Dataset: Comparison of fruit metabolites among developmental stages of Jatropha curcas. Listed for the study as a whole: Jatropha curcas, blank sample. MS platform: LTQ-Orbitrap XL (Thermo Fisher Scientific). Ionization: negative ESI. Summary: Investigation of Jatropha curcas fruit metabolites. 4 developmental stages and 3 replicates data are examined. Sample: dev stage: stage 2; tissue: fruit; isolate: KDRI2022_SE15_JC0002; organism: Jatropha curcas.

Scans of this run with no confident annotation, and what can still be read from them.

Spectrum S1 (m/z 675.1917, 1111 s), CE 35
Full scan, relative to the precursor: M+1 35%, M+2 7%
[337.089 <100> <C23H13O3->, 501.090 <5> <C20H21O15->]
Annotation: Tentatively O=C(C=Cc1ccc(O)cc1)OC1CC(O)(C(=O)O)CC(O)C1O or a related isomer (C16H18O8, [2M-H]-). Another ion of the same compound would help confirm this.

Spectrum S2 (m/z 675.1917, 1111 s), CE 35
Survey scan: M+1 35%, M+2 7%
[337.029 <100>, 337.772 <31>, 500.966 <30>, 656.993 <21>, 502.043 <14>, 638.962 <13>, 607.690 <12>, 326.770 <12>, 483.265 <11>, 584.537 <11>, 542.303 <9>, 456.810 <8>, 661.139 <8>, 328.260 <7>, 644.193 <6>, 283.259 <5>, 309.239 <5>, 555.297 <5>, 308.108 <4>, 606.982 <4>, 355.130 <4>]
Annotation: The ion is C32H35O16-. Another ion of the same compound would help confirm this. Some main peaks are unassigned, so the spectrum may be mixed.

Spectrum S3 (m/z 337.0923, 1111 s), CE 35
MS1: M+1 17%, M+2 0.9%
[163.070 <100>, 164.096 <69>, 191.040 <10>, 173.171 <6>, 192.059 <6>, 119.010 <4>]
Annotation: The ion is C16H17O8-. This scan alone may not settle the call. Some main peaks are unassigned, so the spectrum may be mixed.

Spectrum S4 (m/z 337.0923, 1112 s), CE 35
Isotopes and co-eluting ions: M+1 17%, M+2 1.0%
[163.041 <100> <C9H7O3->, 191.056 <7> <C7H11O6->, 119.082 <6>, 173.046 <4> <C7H9O5->]
Annotation: Tentatively O=C(C=Cc1ccc(O)cc1)OC1CC(O)(C(=O)O)CC(O)C1O or a related isomer (C16H18O8, [M-H]-).
Ranked candidates for C16H18O8 [M-H]-: O=C(C=Cc1ccc(O)cc1)OC1CC(O)(C(=O)O)CC(O)C1O, p=0.32 | other, p=0.68

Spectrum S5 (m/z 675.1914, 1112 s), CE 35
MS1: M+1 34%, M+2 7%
[337.106 <100> <C20H17O5->, 501.116 <5>]
Annotation: Tentatively O=C(C=Cc1ccc(O)cc1)OC1CC(O)(C(=O)O)CC(O)C1O or a related isomer (C16H18O8, [2M-H]-). Another ion of the same compound would help confirm this.

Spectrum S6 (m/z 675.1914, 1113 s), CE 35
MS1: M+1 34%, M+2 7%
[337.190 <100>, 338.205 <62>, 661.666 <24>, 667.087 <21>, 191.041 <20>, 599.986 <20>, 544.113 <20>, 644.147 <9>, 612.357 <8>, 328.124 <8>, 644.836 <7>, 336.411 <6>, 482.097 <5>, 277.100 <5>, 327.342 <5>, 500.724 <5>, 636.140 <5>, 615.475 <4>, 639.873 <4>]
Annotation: The ion is C32H35O16-. Another ion of the same compound would help confirm this.

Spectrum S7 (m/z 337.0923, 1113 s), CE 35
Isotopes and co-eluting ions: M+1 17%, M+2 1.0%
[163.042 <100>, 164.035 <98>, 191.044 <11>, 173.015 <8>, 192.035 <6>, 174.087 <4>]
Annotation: The ion is C16H17O8-. This scan alone may not settle the call. Some main peaks are unassigned, so the spectrum may be mixed.

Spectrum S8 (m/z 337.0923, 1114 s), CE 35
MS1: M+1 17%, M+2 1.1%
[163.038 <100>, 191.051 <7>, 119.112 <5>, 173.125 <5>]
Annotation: The ion is C16H17O8-. This scan alone may not settle the call. Some main peaks are unassigned, so the spectrum may be mixed.

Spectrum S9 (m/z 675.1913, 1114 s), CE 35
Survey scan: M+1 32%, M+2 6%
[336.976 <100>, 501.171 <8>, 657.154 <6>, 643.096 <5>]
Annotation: The ion is C32H35O16-. Another ion of the same compound would help confirm this. Some main peaks are unassigned, so the spectrum may be mixed.

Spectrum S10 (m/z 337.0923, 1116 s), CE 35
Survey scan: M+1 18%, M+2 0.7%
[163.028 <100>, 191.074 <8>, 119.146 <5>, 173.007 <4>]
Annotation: The ion is C16H17O8-. This scan alone may not settle the call. Some main peaks are unassigned, so the spectrum may be mixed.

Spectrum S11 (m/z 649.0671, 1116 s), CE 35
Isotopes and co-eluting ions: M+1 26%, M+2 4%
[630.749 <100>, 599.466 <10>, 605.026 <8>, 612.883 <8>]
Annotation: Reads as inorganic or metal-containing ion.

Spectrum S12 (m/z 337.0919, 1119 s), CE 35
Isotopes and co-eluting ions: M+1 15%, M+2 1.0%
[163.005 <100>, 191.072 <6> <C11H11O3->, 119.095 <5>, 173.093 <4>]
Annotation: Tentatively O=C(C=Cc1ccc(O)cc1)OC1CC(O)(C(=O)O)CC(O)C1O or a related isomer (C16H18O8, [M-H]-). This scan alone may not settle the call.
Ranked candidates for C16H18O8 [M-H]-: O=C(C=Cc1ccc(O)cc1)OC1CC(O)(C(=O)O)CC(O)C1O, p=0.29 | other, p=0.71

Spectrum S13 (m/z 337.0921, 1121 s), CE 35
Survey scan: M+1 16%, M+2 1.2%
[163.018 <100>, 191.062 <7>, 119.116 <5>, 173.062 <4> <C11H9O2->]
Annotation: Tentatively O=C(C=Cc1ccc(O)cc1)OC1CC(O)(C(=O)O)CC(O)C1O or a related isomer (C16H18O8, [M-H]-). This scan alone may not settle the call.
Ranked candidates for C16H18O8 [M-H]-: O=C(C=Cc1ccc(O)cc1)OC1CC(O)(C(=O)O)CC(O)C1O, p=0.29 | other, p=0.71

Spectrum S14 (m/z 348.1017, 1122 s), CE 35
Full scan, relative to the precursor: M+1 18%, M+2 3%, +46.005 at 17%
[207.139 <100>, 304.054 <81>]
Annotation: Tentative composition C16H18N3O4S-. This scan alone may not settle the call.

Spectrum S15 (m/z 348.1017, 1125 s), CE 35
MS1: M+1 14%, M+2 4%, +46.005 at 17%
[207.113 <100> <C11H15N2O2->, 304.096 <86>]
Annotation: Tentatively Ampicillin, CC1(C)SC2C(NC(=O)C(N)c3ccccc3)C(=O)N2C1C(=O)O or a related isomer (C16H19N3O4S, [M-H]-). This scan alone may not settle the call.
Ranked candidates for C16H19N3O4S [M-H]-: Ampicillin, CC1(C)SC2C(NC(=O)C(N)c3ccccc3)C(=O)N2C1C(=O)O, p=0.56 | CC1(C)SC2CN(NC(=O)Cc3ccccc3)C(=O)N2C1C(=O)O, p=0.06 | Penicillin T, CC1(C)SC2C(NC(=O)Cc3ccc(N)cc3)C(=O)N2C1C(=O)O, p=0.06 | cephradine, CC1=C(C(=O)O)N2C(=O)C(NC(=O)C(N)C3=CCC=CC3)C2SC1, p=0.04 | other, p=0.28
